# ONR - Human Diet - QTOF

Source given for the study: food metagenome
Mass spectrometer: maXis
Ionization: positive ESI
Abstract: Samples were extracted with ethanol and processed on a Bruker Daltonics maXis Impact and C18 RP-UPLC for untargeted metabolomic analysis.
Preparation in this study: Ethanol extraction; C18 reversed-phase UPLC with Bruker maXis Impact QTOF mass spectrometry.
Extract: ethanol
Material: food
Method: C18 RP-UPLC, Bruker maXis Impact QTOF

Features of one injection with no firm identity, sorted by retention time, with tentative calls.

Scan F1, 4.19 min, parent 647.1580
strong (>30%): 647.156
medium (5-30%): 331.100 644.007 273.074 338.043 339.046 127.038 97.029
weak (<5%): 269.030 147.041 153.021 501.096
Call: [M+Na]+ of C28H32O16; probably isorhamnetin-3-O-rutinoside, COc1cc(-c2oc3cc(O)cc(O)c3c(=O)c2OC2OC(COC3OC(C)C(O)C(O)C3O)C(O)C(O)C2O)ccc1O or a near isomer. Class: Flavonoids.
Structure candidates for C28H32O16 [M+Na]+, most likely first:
  Isorhamnetin 3-O-neohesperidoside, COc1cc(-c2oc3cc(O)cc(O)c3c(=O)c2OC2OC(CO)C(O)C(O)C2OC2OC(C)C(O)C(O)C2O)ccc1O 0.16
  isorhamnetin-3-O-rutinoside, COc1cc(-c2oc3cc(O)cc(O)c3c(=O)c2OC2OC(COC3OC(C)C(O)C(O)C3O)C(O)C(O)C2O)ccc1O 0.13
  Tamarixetin 3-robinobioside, COc1ccc(-c2oc3cc(O)cc(O)c3c(=O)c2OC2OC(COC3OC(C)C(O)C(O)C3O)C(O)C(O)C2O)cc1O 0.10
  COc1cc(-c2oc3cc(O)cc(O)c3c(=O)c2OCC2OC(OC3OC(C)C(O)C(O)C3O)C(O)C(O)C2O)ccc1O 0.09
  COc1ccc(-c2oc3cc(OC4OC(CO)C(O)C(O)C4OC4OC(C)C(O)C(O)C4O)cc(O)c3c(=O)c2O)cc1O 0.07
  not listed 0.45
Peaks:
  m/z 97.029 C5H5O2+
  m/z 127.038 C6H7O3+
  m/z 147.041 C7H8NaO2+
  m/z 269.030 C11H9O8+
  m/z 273.074 C13H14NaO5+
  m/z 331.100 C12H20NaO9+
  m/z 338.043 C18H10O7+•
  m/z 339.046 C16H12NaO7+
  m/z 647.156 C28H32NaO16+ (precursor)

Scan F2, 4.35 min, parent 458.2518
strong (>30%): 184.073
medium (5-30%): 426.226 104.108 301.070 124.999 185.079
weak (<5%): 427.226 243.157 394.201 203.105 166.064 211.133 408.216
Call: Tentative composition C19H41NO9P+.
Peaks:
  m/z 184.073 C5H15NO4P+
  m/z 426.226 C18H37NO8P+

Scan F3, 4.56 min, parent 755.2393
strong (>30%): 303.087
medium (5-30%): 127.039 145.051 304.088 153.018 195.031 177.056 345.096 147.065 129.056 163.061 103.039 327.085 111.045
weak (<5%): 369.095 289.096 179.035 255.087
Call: [M+H]+ of C34H42O19; probably COc1cc(C2CC(=O)c3c(O)cc(OC4OC(COC(=O)CC(C)(O)CC(=O)O)C(O)C(O)C4OC4OC(C)C(O)C(O)C4O)cc3O2)ccc1O or a near isomer.
Structure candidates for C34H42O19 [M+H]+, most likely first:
  Brutieridin, COc1ccc(C2CC(=O)c3c(O)cc(OC4OC(COC(=O)CC(C)(O)CC(=O)O)C(O)C(O)C4OC4OC(C)C(O)C(O)C4O)cc3O2)cc1O 0.23
  COc1cc(C2CC(=O)c3c(O)cc(OC4OC(COC(=O)CC(C)(O)CC(=O)O)C(O)C(O)C4OC4OC(C)C(O)C(O)C4O)cc3O2)ccc1O 0.18
  not listed 0.59
Peaks:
  m/z 103.039 C4H7O3+
  m/z 111.045 C6H7O2+
  m/z 127.039 C6H7O3+
  m/z 129.056 C6H9O3+
  m/z 145.051 C6H9O4+
  m/z 147.065 C6H11O4+
  m/z 153.018 C7H5O4+
  m/z 179.035 C9H7O4+
  m/z 255.087 C12H15O6+
  m/z 303.087 C16H15O6+
  m/z 345.096 C18H17O7+

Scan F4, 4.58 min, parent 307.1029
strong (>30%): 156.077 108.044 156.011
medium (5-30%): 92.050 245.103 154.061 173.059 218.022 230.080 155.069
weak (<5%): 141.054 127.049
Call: By mass alone: 156.077 C6H10N3O2+, 154.061 C6H8N3O2+, 108.044 C6H6NO+, 92.050 C6H6N+. No confident formula. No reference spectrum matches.

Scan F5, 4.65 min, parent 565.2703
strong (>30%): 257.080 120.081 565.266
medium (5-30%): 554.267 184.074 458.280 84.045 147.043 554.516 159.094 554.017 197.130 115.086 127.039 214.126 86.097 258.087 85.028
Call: By mass alone: 127.039 C6H7O3+, 120.081 C8H10N+, 86.097 C5H12N+, 85.028 C4H5O2+, 84.045 C4H6NO+. No confident formula. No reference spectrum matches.

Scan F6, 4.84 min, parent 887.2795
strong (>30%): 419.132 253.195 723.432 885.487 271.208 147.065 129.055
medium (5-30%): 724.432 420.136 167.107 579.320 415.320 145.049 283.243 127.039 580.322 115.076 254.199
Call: By mass alone: 129.055 C6H9O3+, 127.039 C6H7O3+, 115.076 C6H11O2+. No confident formula. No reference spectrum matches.

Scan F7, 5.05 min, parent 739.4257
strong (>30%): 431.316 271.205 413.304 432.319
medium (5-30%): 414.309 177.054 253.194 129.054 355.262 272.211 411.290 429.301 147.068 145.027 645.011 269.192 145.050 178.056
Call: [M+H]+ of C39H62O13; a weak lead is CC1OC(OC2C(OC3CCC4(C)C(=CCC5C4CCC4(C)C5CC5OC6(CCC(CO)CO6)C(C)C54)C3)OC(CO)C(O)C2O)C(O)C(O)C1O or something close to it.
Peaks:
  m/z 129.054 C6H9O3+
  m/z 145.050 C6H9O4+
  m/z 177.054 C10H9O3+
  m/z 253.194 C19H25+
  m/z 271.205 C19H27O+
  m/z 411.290 C27H39O3+
  m/z 413.304 C27H41O3+
  m/z 429.301 C27H41O4+
  m/z 431.316 C27H43O4+

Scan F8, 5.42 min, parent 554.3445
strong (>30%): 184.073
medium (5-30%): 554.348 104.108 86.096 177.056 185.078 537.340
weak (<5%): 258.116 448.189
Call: Tentative composition C26H53NO9P+. The call may need more than this one scan.
Peaks:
  m/z 104.108 C5H14NO+
  m/z 184.073 C5H15NO4P+
  m/z 554.348 C26H53NO9P+ (precursor)

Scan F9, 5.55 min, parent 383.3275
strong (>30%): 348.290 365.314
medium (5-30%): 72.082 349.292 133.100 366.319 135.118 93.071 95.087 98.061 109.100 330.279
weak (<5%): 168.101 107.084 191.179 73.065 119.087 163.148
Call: Tentative composition C22H43N2O3+. The call may need more than this one scan.
Peaks:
  m/z 73.065 C4H9O+
  m/z 93.071 C7H9+
  m/z 98.061 C5H8NO+
  m/z 119.087 C9H11+
  m/z 135.118 C10H15+
  m/z 191.179 C14H23+
  m/z 330.279 C22H36NO+
  m/z 348.290 C22H38NO2+

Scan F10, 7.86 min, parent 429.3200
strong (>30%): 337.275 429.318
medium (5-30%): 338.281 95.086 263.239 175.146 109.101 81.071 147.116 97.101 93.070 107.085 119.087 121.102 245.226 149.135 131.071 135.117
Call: By mass alone: 135.117 C10H15+, 109.101 C8H13+, 107.085 C8H11+, 97.101 C7H13+, 93.070 C7H9+. Tentative formulas, best first: C24H45O6+, score 0.19. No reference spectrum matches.

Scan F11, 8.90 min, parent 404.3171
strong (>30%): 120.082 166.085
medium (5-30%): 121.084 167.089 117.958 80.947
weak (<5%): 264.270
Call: [M+H]+ of C25H41NO3; a weak lead is Phe-C16:0, CCCCCCCCCCCCCCCC(=O)NC(Cc1ccccc1)C(=O)O or something close to it. This scan alone may not settle the call.
Structure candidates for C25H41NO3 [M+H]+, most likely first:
  Phe-C16:0, CCCCCCCCCCCCCCCC(=O)NC(Cc1ccccc1)C(=O)O 0.54
  not listed 0.46
Peaks:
  m/z 120.082 C8H10N+
  m/z 264.270 C18H34N+

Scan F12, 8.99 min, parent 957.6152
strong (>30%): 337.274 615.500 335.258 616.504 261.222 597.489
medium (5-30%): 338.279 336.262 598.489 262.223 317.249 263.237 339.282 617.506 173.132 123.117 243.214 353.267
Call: By mass alone: 173.132 C13H17+, 123.117 C9H15+. No confident formula. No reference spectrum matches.

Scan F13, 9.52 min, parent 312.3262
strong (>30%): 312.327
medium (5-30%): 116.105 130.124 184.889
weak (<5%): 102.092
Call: Ion C20H42NO+, likely [M+H]+ of C20H41NO; structure open.

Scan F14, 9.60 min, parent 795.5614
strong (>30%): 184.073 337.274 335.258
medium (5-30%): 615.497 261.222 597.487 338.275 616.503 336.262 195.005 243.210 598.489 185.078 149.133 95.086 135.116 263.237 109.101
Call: Mass differences fit C6H12O6 to 615.497. By mass alone: 149.133 C11H17+, 109.101 C8H13+, 95.086 C7H11+. No confident formula. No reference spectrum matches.
